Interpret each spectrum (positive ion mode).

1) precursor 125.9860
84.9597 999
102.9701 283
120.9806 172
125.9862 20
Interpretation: Likely calcium adduct ion: CaC3H4NO2+. Confidence 0.65. Retention time: 324 s.

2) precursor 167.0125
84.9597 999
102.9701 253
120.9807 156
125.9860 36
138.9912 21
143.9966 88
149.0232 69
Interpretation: Reads as inorganic or metal-containing ion. Confidence 0.80. Retention time: 327 s.

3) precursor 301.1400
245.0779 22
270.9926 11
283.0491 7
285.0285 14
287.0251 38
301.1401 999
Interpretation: Best ion formula, uncertain: C16H22NaO4+. This scan alone may not settle the call. Retention time: 329 s.

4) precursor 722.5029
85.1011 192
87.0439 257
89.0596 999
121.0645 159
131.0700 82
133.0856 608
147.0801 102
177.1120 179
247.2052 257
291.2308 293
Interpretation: [M+NH4]+ of C37H68O12; a weak lead is CCCCCCCCCc1ccc(OCCOCCOCCOCCOCCOCCOCCOCCOCCOCCOCCO)cc1 or something close to it. Likely class: Phenol ethers. Confidence 0.52. Retention time: 332 s.
Possible structures for C37H68O12 [M+NH4]+ (probability): CCCCCCCCCc1ccc(OCCOCCOCCOCCOCCOCCOCCOCCOCCOCCOCCO)cc1 (37%) | CCCCCCC(C)(C)c1ccc(OCCOCCOCCOCCOCCOCCOCCOCCOCCOCCOCCO)cc1 (11%) | CCC(C)CCC(CC)c1ccc(OCCOCCOCCOCCOCCOCCOCCOCCOCCOCCOCCO)cc1 (6%) | something else (46%)
Peak assignments: 291.2308 C19H31O2+ | 247.2052 C17H27O+ | 177.1120 C8H17O4+ | 147.0801 C10H11O+ | 133.0856 C6H13O3+ | 131.0700 C6H11O3+ | 121.0645 C8H9O+ | 89.0596 C4H9O2+ | 87.0439 C4H7O2+ | 85.1011 C6H13+

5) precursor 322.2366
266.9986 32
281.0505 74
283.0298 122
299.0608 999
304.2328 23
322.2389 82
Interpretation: Reads as siloxane background ion. Confidence 0.95. Retention time: 312 s.

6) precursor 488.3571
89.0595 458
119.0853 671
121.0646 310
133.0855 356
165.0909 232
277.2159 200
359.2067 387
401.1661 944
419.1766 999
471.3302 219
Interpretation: Ion formula C26H50NO7+; adduct and structure open. Likely class: Benzene and substituted derivatives. Confidence 1.00. Retention time: 316 s.
Peak assignments: 471.3302 C26H47O7+ | 359.2067 C18H31O7+ | 165.0909 C10H13O2+ | 121.0646 C8H9O+ | 119.0853 C9H11+

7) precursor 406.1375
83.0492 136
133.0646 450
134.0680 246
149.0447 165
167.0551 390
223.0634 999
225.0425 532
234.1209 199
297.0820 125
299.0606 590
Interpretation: Reads as siloxane background ion. Confidence 0.95. Retention time: 331 s.

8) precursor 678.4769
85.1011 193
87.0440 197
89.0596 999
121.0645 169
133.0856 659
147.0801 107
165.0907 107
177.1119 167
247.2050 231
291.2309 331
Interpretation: [M+NH4]+ of C35H64O11; a weak lead is CCCCCCCCCc1ccc(OCCOCCOCCOCCOCCOCCOCCOCCOCCOCCO)cc1 or something close to it. Confidence 0.52. Retention time: 332 s.
Possible structures for C35H64O11 [M+NH4]+ (probability): CCCCCCCCCc1ccc(OCCOCCOCCOCCOCCOCCOCCOCCOCCOCCO)cc1 (18%) | CCCCCCC(C)(C)c1ccc(OCCOCCOCCOCCOCCOCCOCCOCCOCCOCCO)cc1 (14%) | CC(C)CC(C)CC(C)c1ccc(OCCOCCOCCOCCOCCOCCOCCOCCOCCOCCO)cc1 (6%) | something else (62%)
Peak assignments: 291.2309 C19H31O2+ | 247.2050 C17H27O+ | 177.1119 C8H17O4+ | 165.0907 C10H13O2+ | 147.0801 C10H11O+ | 133.0856 C6H13O3+ | 121.0645 C8H9O+ | 89.0596 C4H9O2+ | 87.0440 C4H7O2+ | 85.1011 C6H13+

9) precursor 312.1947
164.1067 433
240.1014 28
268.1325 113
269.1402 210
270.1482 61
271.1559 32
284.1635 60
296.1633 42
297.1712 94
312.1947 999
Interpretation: [M+H]+ of C20H25NO2; a weak lead is CC1=CC(=O)C(C(C)C)=CC1=Nc1cc(C(C)C)c(O)cc1C or something close to it. Confidence 0.51. Retention time: 329 s.
Possible structures for C20H25NO2 [M+H]+ (probability): CC1=CC(=O)C(C(C)C)=CC1=Nc1cc(C(C)C)c(O)cc1C (41%) | something else (59%)
Peak assignments: 312.1947 C20H26NO2+ (precursor) | 297.1712 C19H23NO2+• | 296.1633 C19H22NO2+ | 284.1635 C18H22NO2+ | 270.1482 C17H20NO2+ | 269.1402 C17H19NO2+• | 268.1325 C17H18NO2+ | 240.1014 C15H14NO2+ | 164.1067 C10H14NO+

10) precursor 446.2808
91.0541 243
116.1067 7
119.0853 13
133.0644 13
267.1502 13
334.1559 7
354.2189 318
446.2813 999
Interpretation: Tentatively Strepthonium A, CC(C)(C)CC(C)(C)c1ccc(OCCOCC[N+](C)(C)Cc2ccccc2)c(Cl)c1 (C27H41ClNO2, [M]+). Likely class: Benzene and substituted derivatives. Confidence 0.65. Retention time: 313 s.
Possible structures for C27H41ClNO2 [M]+ (probability): Strepthonium A, CC(C)(C)CC(C)(C)c1ccc(OCCOCC[N+](C)(C)Cc2ccccc2)c(Cl)c1 (65%) | something else (35%)
Peak assignments: 446.2813 C27H41ClNO2+ (precursor) | 354.2189 C20H33ClNO2+ | 267.1502 C16H24ClO+ | 133.0644 C9H9O+ | 119.0853 C9H11+ | 91.0541 C7H7+

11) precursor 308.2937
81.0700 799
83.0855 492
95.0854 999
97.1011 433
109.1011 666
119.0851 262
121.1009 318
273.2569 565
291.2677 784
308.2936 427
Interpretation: Tentatively the lipid FA 20:2 amide (C20H37NO, [M+H]+). Confidence 0.50. Retention time: 325 s.
Peak assignments: 308.2936 C20H38NO+ (precursor) | 291.2677 C20H35O+ | 273.2569 C20H33+ | 121.1009 C9H13+ | 119.0851 C9H11+ | 109.1011 C8H13+ | 97.1011 C7H13+ | 95.0854 C7H11+ | 83.0855 C6H11+ | 81.0700 C6H9+

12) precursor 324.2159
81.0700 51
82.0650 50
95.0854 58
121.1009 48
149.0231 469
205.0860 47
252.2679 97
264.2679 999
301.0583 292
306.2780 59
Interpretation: Best ion formula, uncertain: C18H30NO4+. Some main peaks are unassigned, so the spectrum may be mixed. Retention time: 331 s.

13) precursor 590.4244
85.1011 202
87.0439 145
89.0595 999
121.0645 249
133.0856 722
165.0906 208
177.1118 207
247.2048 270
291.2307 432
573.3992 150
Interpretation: [M+NH4]+ of C31H56O9; a weak lead is CCCCCCCCCc1ccc(OCCOCCOCCOCCOCCOCCOCCOCCO)cc1 or something close to it. Likely class: Phenol ethers. Confidence 0.52. Retention time: 336 s.
Possible structures for C31H56O9 [M+NH4]+ (probability): CCCCCCCCCc1ccc(OCCOCCOCCOCCOCCOCCOCCOCCO)cc1 (30%) | CCCCCCC(C)(C)c1ccc(OCCOCCOCCOCCOCCOCCOCCOCCO)cc1 (20%) | something else (50%)
Peak assignments: 573.3992 C31H57O9+ | 291.2307 C19H31O2+ | 247.2048 C17H27O+ | 165.0906 C10H13O2+ | 121.0645 C8H9O+ | 87.0439 C4H7O2+ | 85.1011 C6H13+

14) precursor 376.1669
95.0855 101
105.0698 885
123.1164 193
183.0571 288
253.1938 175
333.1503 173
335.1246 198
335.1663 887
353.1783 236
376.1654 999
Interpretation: Best ion formula, uncertain: C21H27ClNO3+. This scan alone may not settle the call. Confidence 0.89. Retention time: 325 s.
Peak assignments: 376.1654 C21H27ClNO3+ (precursor) | 253.1938 C19H25+ | 183.0571 C10H12ClO+ | 123.1164 C9H15+ | 105.0698 C8H9+ | 95.0855 C7H11+

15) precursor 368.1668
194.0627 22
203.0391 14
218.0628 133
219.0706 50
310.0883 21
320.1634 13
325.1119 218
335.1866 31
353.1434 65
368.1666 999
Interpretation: C22H26NO2S+; most likely C22H25NO2S as [M+H]+. No structure assigned. Confidence 0.81. Retention time: 335 s.
Peak assignments: 368.1666 C22H26NO2S+ (precursor) | 353.1434 C21H23NO2S+• | 335.1866 C22H25NO2+• | 325.1119 C19H19NO2S+• | 320.1634 C21H22NO2+ | 310.0883 C18H16NO2S+ | 219.0706 C12H13NOS+• | 218.0628 C12H12NOS+ | 194.0627 C10H12NOS+

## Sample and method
Source: Homo sapiens
MS platform: Q Exactive
Study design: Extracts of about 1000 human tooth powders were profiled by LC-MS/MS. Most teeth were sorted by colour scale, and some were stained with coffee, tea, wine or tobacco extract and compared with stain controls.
Material: tooth powder
Method: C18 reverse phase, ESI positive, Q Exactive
Extract: methanol-water (1:1)
Clinical group: no disease reported
Data set: phase2 1000 teeth
MassIVE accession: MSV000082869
